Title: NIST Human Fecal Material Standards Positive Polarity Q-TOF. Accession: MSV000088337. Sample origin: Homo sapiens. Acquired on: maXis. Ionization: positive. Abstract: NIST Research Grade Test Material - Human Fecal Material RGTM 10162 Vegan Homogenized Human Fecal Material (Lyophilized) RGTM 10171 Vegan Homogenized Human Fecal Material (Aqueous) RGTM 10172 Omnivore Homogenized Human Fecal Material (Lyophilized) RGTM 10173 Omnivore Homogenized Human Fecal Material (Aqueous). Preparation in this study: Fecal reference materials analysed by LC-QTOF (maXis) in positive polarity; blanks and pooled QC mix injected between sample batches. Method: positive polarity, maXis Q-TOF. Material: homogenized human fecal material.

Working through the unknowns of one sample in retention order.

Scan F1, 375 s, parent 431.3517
429.318 = 13
361.271 = 4 C23H37O3+
273.220 = 9 C19H29O+
255.210 = 10 C19H27+
221.116 = 5 C13H17O3+
217.122 = 3
165.089 = 5 C10H13O2+
152.077 = 13
151.073 = 100 C9H11O2+
147.115 = 4
Tentative composition C28H47O3+. (p = 0.79).
Structure candidates for C28H46O3 [M+H]+, most likely first: Cc1c(O)cc2c(c1C)OC(C)(C(=O)CCC(C)CCCC(C)CCCC(C)C)CC2 (in silico): 0.08; Cc1c(O)cc2c(c1C)OC(C)(CCCC(C)CCCC(C)CCCC(C)C)CC2=O: 0.05; Cc1cc(O)c(C=O)c2c1OC(C)(CCCC(C)CCCC(C)CCCC(C)C)CC2: 0.04; Cc1c(O)cc2c(c1C)OC(C)(CCCC(C)CCCC(C)CCCC(C)C=O)CC2 (in silico): 0.03; something else: 0.80

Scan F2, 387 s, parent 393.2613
393.260 = 100 precursor
391.373 = 3
346.238 = 3
345.234 = 3 C20H34NaO3+
335.187 = 3
333.240 = 13
133.099 = 2 C10H13+
95.086 = 4 C7H11+
91.054 = 3 C7H7+
81.068 = 6
Tentative composition C21H38NaO5+. This scan alone may not settle the call. (p = 0.69).
Structure candidates for C21H38O5 [M+Na]+, most likely first: 1,4r-diacetoxy-2r-hydroxy-n-heptadeca-16-ene, C=CCCCCCCCCCCCC(CC(O)COC(C)=O)OC(C)=O: 0.07; 1,2r-diacetoxy-4r-hydroxy-n-heptadeca-16-ene, C=CCCCCCCCCCCCC(O)CC(COC(C)=O)OC(C)=O: 0.03; something else: 0.90

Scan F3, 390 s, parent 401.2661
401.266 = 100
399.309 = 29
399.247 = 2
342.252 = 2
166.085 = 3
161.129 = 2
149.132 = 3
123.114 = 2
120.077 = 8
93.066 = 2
Tentative composition C23H38NaO4+. This ion alone may not settle the call.

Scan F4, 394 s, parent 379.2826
301.254 = 16
135.114 = 16 C10H15+
131.085 = 11 C10H11+
121.099 = 18 C9H13+
113.057 = 100 C6H9O2+
95.083 = 17 C7H11+
95.047 = 50 C6H7O+
93.068 = 14 C7H9+
81.031 = 11
79.053 = 11 C6H7+
Likely formula C23H38O4 ([M+H]+, ion C23H39O4+). (p = 0.70).
Structure candidates for C23H38O4 [M+H]+, most likely first: Persenone A, CCCCCC=CCC=CCCCCCC=CC(=O)CC(O)COC(C)=O: 0.49; something else: 0.51

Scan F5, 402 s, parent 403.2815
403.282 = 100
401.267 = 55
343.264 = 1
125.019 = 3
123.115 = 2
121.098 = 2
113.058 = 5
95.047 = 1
Likely formula C23H40O4 ([M+Na]+, ion C23H40NaO4+).

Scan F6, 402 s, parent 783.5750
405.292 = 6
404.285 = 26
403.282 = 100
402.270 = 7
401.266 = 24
Tentative composition C46H80NaO8+. (p = 0.60)

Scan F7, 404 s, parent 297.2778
149.131 = 56 C11H17+
135.115 = 100 C10H15+
121.099 = 83 C9H13+
107.083 = 79 C8H11+
97.099 = 59 C7H13+
97.063 = 49 C6H9O+
95.084 = 69 C7H11+
93.068 = 70 C7H9+
83.084 = 69 C6H11+
81.068 = 41 C6H9+
Likely formula C19H36O2 ([M+H]+, ion C19H37O2+). Likely class: Fatty Acyls. (p = 0.83)

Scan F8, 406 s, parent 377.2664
377.265 = 100 precursor
295.264 = 4
175.144 = 4
135.114 = 4
125.018 = 9
113.058 = 24 C6H9O2+
109.101 = 4 C8H13+
107.082 = 3
105.067 = 3
95.046 = 6 C4H8NaO+
Tentative composition C21H38NaO4+. (p = 0.56).
Structure candidates for C21H38O4 [M+Na]+, most likely first: CCCCCCC=CCCCCCCCC(=O)CC(O)COC(C)=O (in silico): 0.13; something else: 0.87

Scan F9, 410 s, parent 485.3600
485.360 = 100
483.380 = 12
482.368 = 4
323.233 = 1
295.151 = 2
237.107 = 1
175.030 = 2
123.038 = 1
Composition C29H50NaO4+; not identified further. This ion alone may not settle the call.

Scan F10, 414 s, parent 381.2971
381.298 = 100 precursor
379.278 = 14
131.080 = 8
121.098 = 17
113.057 = 63 C6H9O2+
109.098 = 8
95.084 = 9 C7H11+
95.047 = 37 C6H7O+
81.069 = 13 C6H9+
81.032 = 14 C5H5O+
Tentative composition C23H41O4+. This ion alone may not settle the call. (p = 0.61)

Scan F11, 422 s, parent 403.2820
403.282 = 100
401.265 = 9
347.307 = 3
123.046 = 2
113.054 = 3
Tentative composition C23H40NaO4+. This scan alone may not settle the call.

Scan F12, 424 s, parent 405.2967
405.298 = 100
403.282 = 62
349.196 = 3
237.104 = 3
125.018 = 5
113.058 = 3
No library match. Tentative formulas, best first: C25H41O4+ 0.26.

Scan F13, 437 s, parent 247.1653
165.111 = 7 C8H13N4+
148.085 = 35 C8H10N3+
125.086 = 12
124.085 = 100 C6H10N3+
108.060 = 5
107.060 = 6 C6H7N2+
83.060 = 5 C4H7N2+
Tentative composition C12H19N6+. (p = 0.74)

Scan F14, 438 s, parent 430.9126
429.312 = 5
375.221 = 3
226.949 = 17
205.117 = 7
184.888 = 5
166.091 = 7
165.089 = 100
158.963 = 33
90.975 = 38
Probably not a sample metabolite as such: salt cluster ion, C6O6F9Na4+. (p = 0.85)

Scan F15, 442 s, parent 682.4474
528.392 = 34
527.388 = 66 C37H51O2+
423.361 = 54 C30H47O+
405.350 = 79
203.177 = 100 C15H23+
189.162 = 72 C14H21+
161.130 = 27 C12H17+
138.053 = 51 C7H8NO2+
109.099 = 48 C8H13+
95.084 = 37 C7H11+
[M+H]+ of C44H59NO5; a weak lead is 7-Epizucchini factor A, CC1(COC(=O)c2ccccc2)CCC2(C)CCC3(C)C4=C(CCC3(C)C2C1)C1(C)CCC(OC(=O)c2ccc(N)cc2)C(C)(C)C1CC4O or something close to it. (p = 0.51).
Structure candidates for C44H59NO5 [M+H]+, most likely first: 7-Epizucchini factor A, CC1(COC(=O)c2ccccc2)CCC2(C)CCC3(C)C4=C(CCC3(C)C2C1)C1(C)CCC(OC(=O)c2ccc(N)cc2)C(C)(C)C1CC4O: 0.42; something else: 0.58
